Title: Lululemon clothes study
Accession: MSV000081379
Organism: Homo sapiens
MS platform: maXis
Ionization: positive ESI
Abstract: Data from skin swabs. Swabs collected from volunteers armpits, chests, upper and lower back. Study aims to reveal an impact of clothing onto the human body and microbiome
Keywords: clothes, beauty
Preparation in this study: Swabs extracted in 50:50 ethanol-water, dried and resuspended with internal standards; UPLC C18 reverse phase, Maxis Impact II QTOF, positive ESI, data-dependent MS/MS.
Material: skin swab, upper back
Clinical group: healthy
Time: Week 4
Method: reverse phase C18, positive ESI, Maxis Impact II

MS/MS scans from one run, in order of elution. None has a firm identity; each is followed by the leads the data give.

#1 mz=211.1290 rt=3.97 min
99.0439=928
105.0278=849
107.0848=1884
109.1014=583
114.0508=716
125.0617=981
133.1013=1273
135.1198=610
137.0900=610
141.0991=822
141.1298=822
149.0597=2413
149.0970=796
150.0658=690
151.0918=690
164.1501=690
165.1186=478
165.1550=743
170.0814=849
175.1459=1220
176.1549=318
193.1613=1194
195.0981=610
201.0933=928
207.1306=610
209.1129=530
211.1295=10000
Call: The ion is C10H20NaO3+. This ion alone may not settle the call.

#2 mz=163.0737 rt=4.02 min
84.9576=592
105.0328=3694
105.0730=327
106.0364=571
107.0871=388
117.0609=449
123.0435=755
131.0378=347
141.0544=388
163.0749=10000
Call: The ion is C10H11O2+. A better scan would help confirm this.
Fragment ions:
- 105.0328 = C7H5O+ (C3H6O lost)
- 107.0871 = C8H11+ (C2O2 lost)
- 123.0435 = C7H7O2+ (C3H4 lost)
- 163.0749 = C10H11O2+ (precursor)
Candidates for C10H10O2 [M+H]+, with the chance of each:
- 0.24 Allyl benzoate, C=CCOC(=O)c1ccccc1
- 0.04 Benzoylacetone, CC(=O)CC(=O)c1ccccc1
- 0.72 something else

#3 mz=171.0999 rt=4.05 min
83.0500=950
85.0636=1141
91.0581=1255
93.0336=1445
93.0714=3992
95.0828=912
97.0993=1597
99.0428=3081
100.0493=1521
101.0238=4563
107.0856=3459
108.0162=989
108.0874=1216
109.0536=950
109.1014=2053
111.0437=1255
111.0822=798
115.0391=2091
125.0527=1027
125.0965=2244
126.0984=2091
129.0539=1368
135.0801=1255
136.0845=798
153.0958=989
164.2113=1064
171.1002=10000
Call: Ion formula probably C9H15O3+.
Fragment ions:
- 83.0500 = C5H7O+ (C4H8O2 lost)
- 85.0636 = C5H9O+ (C4H6O2 lost)
- 93.0336 = C6H5O+ (C3H10O2 lost)
- 93.0714 = C7H9+ (C2H6O3 lost)
- 97.0993 = C7H13+ (C2H2O3 lost)
- 99.0428 = C5H7O2+ (C4H8O lost)
- 101.0238 = C4H5O3+ (C5H10 lost)
- 107.0856 = C8H11+ (CH2O2 + H2O lost)
- 109.1014 = C8H13+ (CH2O3 lost)
- 111.0437 = C6H7O2+ (C3H8O lost)
- 111.0822 = C7H11O+ (C2H4O2 lost)
- 115.0391 = C5H7O3+ (C4H8 lost)
- 125.0965 = C8H13O+ (CH2O2 lost)
- 129.0539 = C6H9O3+ (C3H6 lost)
- 135.0801 = C9H11O+ (2 H2O lost)
- 171.1002 = C9H15O3+ (precursor)

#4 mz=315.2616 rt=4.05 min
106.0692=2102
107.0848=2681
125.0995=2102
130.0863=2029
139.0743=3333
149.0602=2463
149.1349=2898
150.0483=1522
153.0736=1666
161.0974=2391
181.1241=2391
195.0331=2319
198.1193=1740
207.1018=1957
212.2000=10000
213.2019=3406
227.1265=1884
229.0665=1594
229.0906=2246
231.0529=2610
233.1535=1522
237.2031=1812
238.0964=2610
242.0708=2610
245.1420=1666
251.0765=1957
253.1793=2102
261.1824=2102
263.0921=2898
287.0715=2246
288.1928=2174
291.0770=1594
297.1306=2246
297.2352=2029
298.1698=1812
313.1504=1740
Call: Ion formula probably C17H35N2O3+. A better scan would help confirm this. Much of the strong signal is not assigned to this ion.

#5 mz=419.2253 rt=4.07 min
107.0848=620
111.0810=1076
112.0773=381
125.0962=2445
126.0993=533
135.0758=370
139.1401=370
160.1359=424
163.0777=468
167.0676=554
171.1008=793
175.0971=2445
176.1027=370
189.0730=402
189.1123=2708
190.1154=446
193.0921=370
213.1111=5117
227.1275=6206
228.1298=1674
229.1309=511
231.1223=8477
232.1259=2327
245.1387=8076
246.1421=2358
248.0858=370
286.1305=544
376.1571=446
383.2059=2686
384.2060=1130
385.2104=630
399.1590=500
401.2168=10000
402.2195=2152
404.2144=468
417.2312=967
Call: Ion formula probably C20H35O9+.
Fragment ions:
- 107.0848 = C8H11+
- 111.0810 = C7H11O+
- 125.0962 = C8H13O+
- 171.1008 = C9H15O3+
- 175.0971 = C8H15O4+
- 189.1123 = C9H17O4+
- 213.1111 = C11H17O4+
- 227.1275 = C12H19O4+
- 231.1223 = C11H19O5+
- 245.1387 = C12H21O5+
- 383.2059 = C20H31O7+ (2 H2O lost)
- 401.2168 = C20H33O8+ (H2O lost)

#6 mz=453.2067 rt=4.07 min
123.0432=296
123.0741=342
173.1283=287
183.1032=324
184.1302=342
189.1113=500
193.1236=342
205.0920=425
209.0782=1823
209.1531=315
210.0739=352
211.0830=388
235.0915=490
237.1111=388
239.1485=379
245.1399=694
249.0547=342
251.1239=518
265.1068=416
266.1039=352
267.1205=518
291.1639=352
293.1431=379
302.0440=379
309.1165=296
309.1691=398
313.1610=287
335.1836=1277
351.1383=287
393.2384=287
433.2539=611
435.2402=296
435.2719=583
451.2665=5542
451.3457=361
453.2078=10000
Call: Ion formula probably C21H34NaO9+. This ion alone may not settle the call.

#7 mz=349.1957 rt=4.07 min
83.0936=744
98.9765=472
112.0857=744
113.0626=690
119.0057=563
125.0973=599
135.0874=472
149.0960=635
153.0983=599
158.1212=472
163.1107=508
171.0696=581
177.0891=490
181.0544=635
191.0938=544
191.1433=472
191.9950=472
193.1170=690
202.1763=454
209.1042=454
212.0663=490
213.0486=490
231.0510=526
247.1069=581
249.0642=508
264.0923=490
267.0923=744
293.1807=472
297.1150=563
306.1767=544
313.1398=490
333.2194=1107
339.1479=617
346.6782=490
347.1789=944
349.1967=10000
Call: Ion formula probably C18H30NaO5+. This ion alone may not settle the call.

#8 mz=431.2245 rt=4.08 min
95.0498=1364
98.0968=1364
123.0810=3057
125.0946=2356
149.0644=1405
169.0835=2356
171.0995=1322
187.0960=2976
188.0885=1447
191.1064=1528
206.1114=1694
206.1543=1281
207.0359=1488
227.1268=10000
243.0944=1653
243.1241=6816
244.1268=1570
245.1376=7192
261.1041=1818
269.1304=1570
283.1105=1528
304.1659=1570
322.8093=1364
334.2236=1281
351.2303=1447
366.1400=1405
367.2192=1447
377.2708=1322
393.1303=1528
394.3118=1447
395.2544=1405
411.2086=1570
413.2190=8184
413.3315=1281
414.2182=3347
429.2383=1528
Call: Ion C21H35O9+, likely [M+H]+ of C21H34O9; structure open. A better scan would help confirm this.
Fragment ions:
- 95.0498 = C6H7O+
- 123.0810 = C8H11O+
- 125.0946 = C8H13O+
- 187.0960 = C9H15O4+
- 191.1064 = C12H15O2+
- 227.1268 = C12H19O4+
- 243.1241 = C12H19O5+
- 245.1376 = C12H21O5+
- 413.2190 = C21H33O8+ (H2O lost)

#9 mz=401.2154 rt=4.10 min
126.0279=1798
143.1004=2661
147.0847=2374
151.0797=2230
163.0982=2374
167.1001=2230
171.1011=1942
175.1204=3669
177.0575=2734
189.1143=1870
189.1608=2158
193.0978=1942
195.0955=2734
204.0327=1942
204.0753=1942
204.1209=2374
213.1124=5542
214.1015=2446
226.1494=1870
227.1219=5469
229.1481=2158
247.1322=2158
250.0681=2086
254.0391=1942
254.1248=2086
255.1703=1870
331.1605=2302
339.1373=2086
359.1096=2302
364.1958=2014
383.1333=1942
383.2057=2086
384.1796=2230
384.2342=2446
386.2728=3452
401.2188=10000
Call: Ion formula probably C20H33O8+. This ion alone may not settle the call. Much of the strong signal is not assigned to this ion.

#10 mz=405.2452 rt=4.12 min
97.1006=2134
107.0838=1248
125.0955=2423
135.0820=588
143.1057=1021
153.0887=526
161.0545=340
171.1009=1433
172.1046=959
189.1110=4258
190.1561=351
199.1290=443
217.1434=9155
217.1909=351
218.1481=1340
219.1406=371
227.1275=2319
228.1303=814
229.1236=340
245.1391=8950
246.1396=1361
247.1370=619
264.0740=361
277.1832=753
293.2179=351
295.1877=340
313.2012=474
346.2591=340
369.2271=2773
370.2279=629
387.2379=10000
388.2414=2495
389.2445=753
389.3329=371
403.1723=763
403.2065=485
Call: Ion formula probably C20H37O8+.
Fragment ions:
- 97.1006 = C7H13+
- 107.0838 = C8H11+
- 125.0955 = C8H13O+
- 135.0820 = C9H11O+
- 143.1057 = C8H15O2+
- 171.1009 = C9H15O3+
- 189.1110 = C9H17O4+
- 217.1434 = C11H21O4+
- 227.1275 = C12H19O4+
- 245.1391 = C12H21O5+
- 277.1832 = C17H25O3+
- 313.2012 = C17H29O5+ (C3H8O3 lost)
- 369.2271 = C20H33O6+ (2 H2O lost)
- 387.2379 = C20H35O7+ (H2O lost)

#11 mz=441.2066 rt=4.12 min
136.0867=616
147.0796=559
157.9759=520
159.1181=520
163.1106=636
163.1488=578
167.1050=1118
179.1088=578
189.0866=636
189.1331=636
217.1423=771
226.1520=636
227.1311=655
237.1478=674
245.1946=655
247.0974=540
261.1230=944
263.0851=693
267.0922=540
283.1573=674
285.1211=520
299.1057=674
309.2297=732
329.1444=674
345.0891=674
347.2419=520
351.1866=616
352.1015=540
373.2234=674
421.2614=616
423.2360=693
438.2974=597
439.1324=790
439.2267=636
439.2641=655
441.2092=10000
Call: Ion formula probably C20H34NaO9+. This ion alone may not settle the call.

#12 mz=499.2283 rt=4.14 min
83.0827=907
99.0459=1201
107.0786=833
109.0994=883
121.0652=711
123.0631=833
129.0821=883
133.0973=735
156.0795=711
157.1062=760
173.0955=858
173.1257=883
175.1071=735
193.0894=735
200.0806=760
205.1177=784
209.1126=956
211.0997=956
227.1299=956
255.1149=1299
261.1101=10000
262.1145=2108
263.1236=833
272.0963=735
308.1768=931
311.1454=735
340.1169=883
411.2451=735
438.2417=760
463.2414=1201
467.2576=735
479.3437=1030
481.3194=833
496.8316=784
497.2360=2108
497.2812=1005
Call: Ion formula probably C26H36NaO8+. This ion alone may not settle the call.
Fragment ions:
- 99.0459 = C5H7O2+
- 121.0652 = C8H9O+
- 205.1177 = C11H18NaO2+
- 209.1126 = C10H18NaO3+
- 227.1299 = C12H19O4+
- 263.1236 = C13H20NaO4+

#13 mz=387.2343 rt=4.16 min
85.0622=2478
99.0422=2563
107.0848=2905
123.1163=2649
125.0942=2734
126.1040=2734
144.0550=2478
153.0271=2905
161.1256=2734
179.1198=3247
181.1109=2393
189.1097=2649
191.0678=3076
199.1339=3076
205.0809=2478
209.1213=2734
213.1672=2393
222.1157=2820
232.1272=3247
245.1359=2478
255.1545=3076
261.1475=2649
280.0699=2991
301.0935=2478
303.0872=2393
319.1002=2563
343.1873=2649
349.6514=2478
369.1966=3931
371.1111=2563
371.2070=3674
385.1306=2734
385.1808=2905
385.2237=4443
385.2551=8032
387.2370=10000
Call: Ion formula probably C20H35O7+. This ion alone may not settle the call. Much of the strong signal is not assigned to this ion.

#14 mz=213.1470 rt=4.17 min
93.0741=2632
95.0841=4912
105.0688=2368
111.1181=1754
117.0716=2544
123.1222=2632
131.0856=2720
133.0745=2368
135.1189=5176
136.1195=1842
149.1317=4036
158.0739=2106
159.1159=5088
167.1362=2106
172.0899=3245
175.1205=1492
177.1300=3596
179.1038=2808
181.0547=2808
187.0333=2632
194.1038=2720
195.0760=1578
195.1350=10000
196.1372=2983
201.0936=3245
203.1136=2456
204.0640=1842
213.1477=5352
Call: Ion formula probably C12H21O3+. Much of the strong signal is not assigned to this ion.

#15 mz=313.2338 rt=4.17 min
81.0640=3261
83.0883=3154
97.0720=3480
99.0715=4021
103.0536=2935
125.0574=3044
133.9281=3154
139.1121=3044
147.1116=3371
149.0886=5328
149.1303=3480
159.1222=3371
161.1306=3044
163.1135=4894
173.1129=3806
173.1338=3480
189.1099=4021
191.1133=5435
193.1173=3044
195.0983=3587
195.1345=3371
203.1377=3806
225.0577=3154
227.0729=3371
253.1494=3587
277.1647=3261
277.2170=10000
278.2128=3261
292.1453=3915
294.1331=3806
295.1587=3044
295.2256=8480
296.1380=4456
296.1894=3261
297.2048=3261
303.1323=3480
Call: Ion formula probably C18H33O4+. A better scan would help confirm this. Much of the strong signal is not assigned to this ion.

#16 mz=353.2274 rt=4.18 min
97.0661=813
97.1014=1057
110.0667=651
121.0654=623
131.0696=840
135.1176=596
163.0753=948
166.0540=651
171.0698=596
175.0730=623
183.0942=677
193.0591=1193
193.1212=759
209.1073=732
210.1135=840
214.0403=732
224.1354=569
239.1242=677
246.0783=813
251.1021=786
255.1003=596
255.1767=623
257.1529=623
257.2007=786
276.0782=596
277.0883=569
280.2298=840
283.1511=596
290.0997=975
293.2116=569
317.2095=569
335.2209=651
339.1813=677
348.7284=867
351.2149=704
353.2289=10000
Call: Ion formula probably C20H33O5+. The call may need more than this one scan.
